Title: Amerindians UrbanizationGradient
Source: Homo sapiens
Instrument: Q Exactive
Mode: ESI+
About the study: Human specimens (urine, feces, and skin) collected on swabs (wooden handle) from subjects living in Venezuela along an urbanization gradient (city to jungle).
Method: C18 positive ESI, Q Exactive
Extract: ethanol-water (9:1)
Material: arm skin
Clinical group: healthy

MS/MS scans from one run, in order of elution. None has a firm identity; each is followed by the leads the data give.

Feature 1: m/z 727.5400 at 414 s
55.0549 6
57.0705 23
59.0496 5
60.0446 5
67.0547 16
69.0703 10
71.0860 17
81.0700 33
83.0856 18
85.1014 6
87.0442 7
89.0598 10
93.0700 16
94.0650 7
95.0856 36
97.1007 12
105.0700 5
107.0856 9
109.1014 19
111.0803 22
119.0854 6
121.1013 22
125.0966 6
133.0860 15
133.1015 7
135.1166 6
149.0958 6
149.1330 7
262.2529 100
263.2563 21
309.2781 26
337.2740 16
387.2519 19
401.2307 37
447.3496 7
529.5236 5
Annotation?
Fragments with one fitting formula: 149.1330 C11H17+, 135.1166 C10H15+, 119.0854 C9H11+, 109.1014 C8H13+, 107.0856 C8H11+, 105.0700 C8H9+, 97.1007 C7H13+, 95.0856 C7H11+, 94.0650 C6H8N+, 93.0700 C7H9+, 89.0598 C4H9O2+, 87.0442 C4H7O2+, 85.1014 C6H13+, 83.0856 C6H11+, 81.0700 C6H9+, 71.0860 C5H11+, 69.0703 C5H9+, 67.0547 C5H7+, 60.0446 C2H6NO+, 59.0496 C3H7O+, 57.0705 C4H9+, 55.0549 C4H7+.

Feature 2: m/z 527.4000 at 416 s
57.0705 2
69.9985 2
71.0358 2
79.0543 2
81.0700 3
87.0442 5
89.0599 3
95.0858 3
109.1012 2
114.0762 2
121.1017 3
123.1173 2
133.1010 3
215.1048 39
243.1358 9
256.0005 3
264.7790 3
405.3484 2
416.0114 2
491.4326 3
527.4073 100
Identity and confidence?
Fragments with one fitting formula: 123.1173 C9H15+, 109.1012 C8H13+, 95.0858 C7H11+, 89.0599 C4H9O2+, 87.0442 C4H7O2+, 81.0700 C6H9+, 57.0705 C4H9+.

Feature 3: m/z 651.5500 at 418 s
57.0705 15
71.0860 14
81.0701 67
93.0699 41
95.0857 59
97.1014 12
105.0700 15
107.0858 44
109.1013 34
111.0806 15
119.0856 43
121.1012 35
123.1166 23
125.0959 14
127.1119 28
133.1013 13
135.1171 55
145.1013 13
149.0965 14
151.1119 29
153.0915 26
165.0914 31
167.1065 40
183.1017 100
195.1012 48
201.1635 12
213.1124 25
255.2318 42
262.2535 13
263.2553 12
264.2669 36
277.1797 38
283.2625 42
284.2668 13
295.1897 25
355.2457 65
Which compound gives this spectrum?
Ranked ion formulas (unconfirmed): C35H75N2O8+ (95% of fragment height). Fragments with one fitting formula: 151.1119 C10H15O+, 149.0965 C10H13O+, 145.1013 C11H13+, 135.1171 C10H15+, 123.1166 C9H15+, 119.0856 C9H11+, 111.0806 C7H11O+, 109.1013 C8H13+, 107.0858 C8H11+, 105.0700 C8H9+, 97.1014 C7H13+, 95.0857 C7H11+, 93.0699 C7H9+, 81.0701 C6H9+, 71.0860 C5H11+, 57.0705 C4H9+.

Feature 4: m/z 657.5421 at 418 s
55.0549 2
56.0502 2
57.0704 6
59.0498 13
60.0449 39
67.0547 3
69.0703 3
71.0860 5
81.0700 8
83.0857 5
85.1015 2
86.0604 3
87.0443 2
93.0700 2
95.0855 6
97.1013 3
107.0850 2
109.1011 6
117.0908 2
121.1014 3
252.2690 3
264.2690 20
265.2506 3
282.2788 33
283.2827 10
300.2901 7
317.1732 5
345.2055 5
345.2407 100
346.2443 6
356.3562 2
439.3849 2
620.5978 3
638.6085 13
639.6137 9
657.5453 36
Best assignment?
Fragments with one fitting formula: 109.1011 C8H13+, 95.0855 C7H11+, 83.0857 C6H11+, 81.0700 C6H9+, 71.0860 C5H11+, 60.0449 C2H6NO+, 59.0498 C3H7O+, 57.0704 C4H9+.

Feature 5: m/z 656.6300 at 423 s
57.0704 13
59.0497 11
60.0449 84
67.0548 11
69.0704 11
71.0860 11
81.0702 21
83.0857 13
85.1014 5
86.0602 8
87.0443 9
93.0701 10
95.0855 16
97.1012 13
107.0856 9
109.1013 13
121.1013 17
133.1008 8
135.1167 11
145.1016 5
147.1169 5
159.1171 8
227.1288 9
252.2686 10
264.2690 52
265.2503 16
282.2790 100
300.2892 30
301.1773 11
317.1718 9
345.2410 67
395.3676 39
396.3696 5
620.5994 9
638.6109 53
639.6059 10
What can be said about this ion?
Fragments with one fitting formula: 159.1171 C12H15+, 147.1169 C11H15+, 145.1016 C11H13+, 135.1167 C10H15+, 109.1013 C8H13+, 107.0856 C8H11+, 97.1012 C7H13+, 95.0855 C7H11+, 93.0701 C7H9+, 87.0443 C4H7O2+, 86.0602 C4H8NO+, 85.1014 C6H13+, 83.0857 C6H11+, 81.0702 C6H9+, 71.0860 C5H11+, 69.0704 C5H9+, 67.0548 C5H7+, 60.0449 C2H6NO+, 59.0497 C3H7O+, 57.0704 C4H9+.

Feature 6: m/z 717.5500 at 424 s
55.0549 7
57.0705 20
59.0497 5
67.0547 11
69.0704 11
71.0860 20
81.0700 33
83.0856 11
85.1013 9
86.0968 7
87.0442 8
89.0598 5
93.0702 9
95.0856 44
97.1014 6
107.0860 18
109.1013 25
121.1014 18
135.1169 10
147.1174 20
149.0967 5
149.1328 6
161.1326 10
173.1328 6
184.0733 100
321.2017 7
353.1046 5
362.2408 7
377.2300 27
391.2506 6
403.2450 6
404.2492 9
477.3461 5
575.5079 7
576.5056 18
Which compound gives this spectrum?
Fragments with one fitting formula: 173.1328 C13H17+, 161.1326 C12H17+, 149.1328 C11H17+, 147.1174 C11H15+, 135.1169 C10H15+, 109.1013 C8H13+, 107.0860 C8H11+, 97.1014 C7H13+, 95.0856 C7H11+, 93.0702 C7H9+, 87.0442 C4H7O2+, 86.0968 C5H12N+, 85.1013 C6H13+, 83.0856 C6H11+, 81.0700 C6H9+, 71.0860 C5H11+, 69.0704 C5H9+, 67.0547 C5H7+, 59.0497 C3H7O+, 57.0705 C4H9+, 55.0549 C4H7+.

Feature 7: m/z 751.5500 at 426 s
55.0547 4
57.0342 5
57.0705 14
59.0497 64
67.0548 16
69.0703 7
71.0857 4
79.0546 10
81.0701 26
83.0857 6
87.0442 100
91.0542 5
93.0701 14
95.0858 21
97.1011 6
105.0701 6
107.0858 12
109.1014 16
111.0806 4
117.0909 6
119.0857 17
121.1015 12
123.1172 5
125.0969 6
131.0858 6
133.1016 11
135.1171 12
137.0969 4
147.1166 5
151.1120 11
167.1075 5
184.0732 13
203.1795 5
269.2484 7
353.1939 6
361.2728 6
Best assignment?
Ranked ion formulas (unconfirmed): C40H80O10P+ (100% of fragment height); C47H75O7+ (100% of fragment height). The first would be C40H79O10P as [M+H]+. Assuming C40H80O10P+: peaks explained: 361.2728 C23H37O3+, 269.2484 C17H33O2+, 203.1795 C15H23+, 167.1075 C10H15O2+, 151.1120 C10H15O+, 147.1166 C11H15+, 137.0969 C9H13O+, 135.1171 C10H15+, 131.0858 C10H11+, 123.1172 C9H15+, 119.0857 C9H11+, 117.0909 C6H13O2+, 111.0806 C7H11O+, 109.1014 C8H13+, 107.0858 C8H11+, 105.0701 C8H9+, 97.1011 C7H13+, 95.0858 C7H11+, 93.0701 C7H9+, 91.0542 C7H7+, 87.0442 C4H7O2+, 83.0857 C6H11+, 81.0701 C6H9+, 79.0546 C6H7+, 71.0857 C5H11+, 69.0703 C5H9+, 67.0548 C5H7+, 59.0497 C3H7O+, 57.0705 C4H9+, 57.0342 C3H5O+, 55.0547 C4H7+.

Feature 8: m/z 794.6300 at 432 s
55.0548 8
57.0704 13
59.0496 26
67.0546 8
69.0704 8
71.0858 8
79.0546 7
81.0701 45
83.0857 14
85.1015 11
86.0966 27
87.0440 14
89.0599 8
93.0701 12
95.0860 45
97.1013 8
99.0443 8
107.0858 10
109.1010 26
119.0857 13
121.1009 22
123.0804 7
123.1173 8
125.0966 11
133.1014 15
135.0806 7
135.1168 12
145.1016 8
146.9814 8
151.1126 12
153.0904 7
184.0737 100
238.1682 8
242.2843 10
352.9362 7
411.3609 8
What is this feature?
Fragments with one fitting formula: 151.1126 C10H15O+, 145.1016 C11H13+, 135.1168 C10H15+, 123.1173 C9H15+, 119.0857 C9H11+, 109.1010 C8H13+, 107.0858 C8H11+, 99.0443 C5H7O2+, 97.1013 C7H13+, 95.0860 C7H11+, 93.0701 C7H9+, 89.0599 C4H9O2+, 87.0440 C4H7O2+, 86.0966 C5H12N+, 85.1015 C6H13+, 83.0857 C6H11+, 81.0701 C6H9+, 79.0546 C6H7+, 71.0858 C5H11+, 69.0704 C5H9+, 67.0546 C5H7+, 59.0496 C3H7O+, 57.0704 C4H9+, 55.0548 C4H7+.

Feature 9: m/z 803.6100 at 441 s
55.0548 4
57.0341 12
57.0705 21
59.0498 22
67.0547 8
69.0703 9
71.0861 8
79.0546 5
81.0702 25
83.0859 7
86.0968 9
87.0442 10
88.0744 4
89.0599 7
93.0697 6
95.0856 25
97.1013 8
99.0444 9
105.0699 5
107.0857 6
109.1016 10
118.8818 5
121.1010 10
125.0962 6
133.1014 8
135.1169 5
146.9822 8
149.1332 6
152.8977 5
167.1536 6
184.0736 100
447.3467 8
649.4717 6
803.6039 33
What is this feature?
Fragments with one fitting formula: 167.1536 C10H19N2+, 149.1332 C11H17+, 135.1169 C10H15+, 109.1016 C8H13+, 107.0857 C8H11+, 105.0699 C8H9+, 99.0444 C5H7O2+, 97.1013 C7H13+, 95.0856 C7H11+, 93.0697 C7H9+, 89.0599 C4H9O2+, 87.0442 C4H7O2+, 86.0968 C5H12N+, 83.0859 C6H11+, 81.0702 C6H9+, 71.0861 C5H11+, 69.0703 C5H9+, 67.0547 C5H7+, 59.0498 C3H7O+, 57.0705 C4H9+, 57.0341 C3H5O+.

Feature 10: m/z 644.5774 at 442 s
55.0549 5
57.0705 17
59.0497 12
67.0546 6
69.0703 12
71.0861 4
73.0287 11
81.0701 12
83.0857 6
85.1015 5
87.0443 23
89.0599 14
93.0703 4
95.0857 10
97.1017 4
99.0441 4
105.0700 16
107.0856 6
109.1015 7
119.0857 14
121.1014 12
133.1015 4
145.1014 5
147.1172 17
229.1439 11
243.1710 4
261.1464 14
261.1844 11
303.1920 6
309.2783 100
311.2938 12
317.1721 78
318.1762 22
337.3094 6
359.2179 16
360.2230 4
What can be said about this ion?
Fragments with one fitting formula: 147.1172 C11H15+, 119.0857 C9H11+, 109.1015 C8H13+, 107.0856 C8H11+, 105.0700 C8H9+, 95.0857 C7H11+, 89.0599 C4H9O2+, 87.0443 C4H7O2+, 85.1015 C6H13+, 83.0857 C6H11+, 81.0701 C6H9+, 73.0287 C3H5O2+, 69.0703 C5H9+, 67.0546 C5H7+, 59.0497 C3H7O+, 57.0705 C4H9+.

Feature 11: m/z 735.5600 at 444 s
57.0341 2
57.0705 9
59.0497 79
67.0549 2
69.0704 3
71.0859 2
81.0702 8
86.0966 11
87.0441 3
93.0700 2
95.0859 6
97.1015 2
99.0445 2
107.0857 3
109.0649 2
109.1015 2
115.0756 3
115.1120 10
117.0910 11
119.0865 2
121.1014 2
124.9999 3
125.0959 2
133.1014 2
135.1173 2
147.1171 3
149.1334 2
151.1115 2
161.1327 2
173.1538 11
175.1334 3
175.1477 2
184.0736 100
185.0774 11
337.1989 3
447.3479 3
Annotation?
Fragments with one fitting formula: 115.1120 C7H15O+, 95.0859 C7H11+, 86.0966 C5H12N+, 81.0702 C6H9+, 59.0497 C3H7O+, 57.0705 C4H9+.

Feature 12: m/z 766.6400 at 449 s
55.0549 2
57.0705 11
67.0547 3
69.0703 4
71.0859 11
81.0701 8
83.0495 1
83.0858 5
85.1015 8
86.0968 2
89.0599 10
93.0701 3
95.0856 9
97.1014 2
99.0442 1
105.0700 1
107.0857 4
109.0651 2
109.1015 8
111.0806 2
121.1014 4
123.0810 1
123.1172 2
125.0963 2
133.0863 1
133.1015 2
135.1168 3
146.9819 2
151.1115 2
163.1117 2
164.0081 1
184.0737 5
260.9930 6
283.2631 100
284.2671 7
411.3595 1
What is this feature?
Fragments with one fitting formula: 109.1015 C8H13+, 95.0856 C7H11+, 89.0599 C4H9O2+, 85.1015 C6H13+, 83.0858 C6H11+, 81.0701 C6H9+, 71.0859 C5H11+, 57.0705 C4H9+.

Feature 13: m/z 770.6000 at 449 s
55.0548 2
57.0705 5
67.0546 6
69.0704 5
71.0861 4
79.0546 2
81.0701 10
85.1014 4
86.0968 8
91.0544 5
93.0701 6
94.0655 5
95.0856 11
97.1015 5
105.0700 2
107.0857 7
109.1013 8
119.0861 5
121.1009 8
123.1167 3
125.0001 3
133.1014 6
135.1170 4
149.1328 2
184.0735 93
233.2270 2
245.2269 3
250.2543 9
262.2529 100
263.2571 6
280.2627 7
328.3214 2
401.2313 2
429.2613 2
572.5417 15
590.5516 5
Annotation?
Fragments with one fitting formula: 109.1013 C8H13+, 107.0857 C8H11+, 97.1015 C7H13+, 95.0856 C7H11+, 94.0655 C6H8N+, 93.0701 C7H9+, 86.0968 C5H12N+, 81.0701 C6H9+, 67.0546 C5H7+.

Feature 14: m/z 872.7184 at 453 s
55.0549 12 C4H7+
57.0706 13 C4H9+
59.0499 9 C3H7O+
60.0449 100 C2H6NO+
67.0549 15 C5H7+
69.0704 31 C5H9+
71.0860 9 C5H11+
79.0544 7 C6H7+
81.0702 53 C6H9+
83.0858 11 C6H11+
91.0542 9 C7H7+
93.0702 33 C7H9+
95.0856 71 C7H11+
97.0654 7 C6H9O+
97.1011 12 C7H13+
105.0701 15 C8H9+
107.0857 35 C8H11+
109.1013 31 C8H13+
119.0858 35 C9H11+
121.1014 34
123.0810 9
123.1167 15 C9H15+
125.0960 10
133.1015 30
135.1170 14 C10H15+
145.1006 15 C11H13+
147.1166 15 C11H15+
151.1118 10 C10H15O+
161.1331 10 C12H17+
184.0755 8 C12H10NO+
262.2528 80 C18H32N+
280.2639 71 C18H34NO+
298.2740 28 C18H36NO2+
528.0141 8
692.6534 62 C44H86NO4+
693.6618 12
Identity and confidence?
Probably HexCer 44:1;O4, C50H97NO10, as [M+H]+. (p = 0.81)

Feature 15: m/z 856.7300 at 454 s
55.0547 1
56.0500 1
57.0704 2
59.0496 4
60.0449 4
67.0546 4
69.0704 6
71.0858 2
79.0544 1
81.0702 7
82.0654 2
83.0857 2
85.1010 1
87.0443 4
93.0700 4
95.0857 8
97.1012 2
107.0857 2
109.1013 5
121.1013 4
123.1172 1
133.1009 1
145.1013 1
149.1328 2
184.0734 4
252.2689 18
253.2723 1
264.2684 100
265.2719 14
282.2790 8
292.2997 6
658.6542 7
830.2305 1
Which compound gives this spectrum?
Fragments with one fitting formula: 95.0857 C7H11+, 81.0702 C6H9+, 69.0704 C5H9+.
